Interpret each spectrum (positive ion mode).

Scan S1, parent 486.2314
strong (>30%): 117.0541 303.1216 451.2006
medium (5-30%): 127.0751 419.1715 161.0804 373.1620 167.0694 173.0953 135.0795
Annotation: Small ions: 161.0804 C7H13O4+, 135.0795 C9H11O+, 127.0751 C7H11O2+, 117.0541 C5H9O3+. tR 425 s.

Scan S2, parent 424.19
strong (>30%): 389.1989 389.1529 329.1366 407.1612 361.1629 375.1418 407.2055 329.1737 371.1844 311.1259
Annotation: Not annotated. tR 420 s.

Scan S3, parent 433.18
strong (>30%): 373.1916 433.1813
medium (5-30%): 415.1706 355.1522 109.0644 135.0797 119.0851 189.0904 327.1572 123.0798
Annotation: Small ions: 135.0797 C9H11O+, 123.0798 C8H11O+, 119.0851 C9H11+, 109.0644 C7H9O+. tR 425 s.

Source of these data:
Source given for the study: environmental samples
MS platform: Q Exactive
This injection: extract: solid phase extraction (PPL), methanol; setting: Amazon rain-forest soil; material: soil dissolved organic matter; method: C18 reverse phase, positive mode, Q Exactive
Dataset: Soil DOM
MassIVE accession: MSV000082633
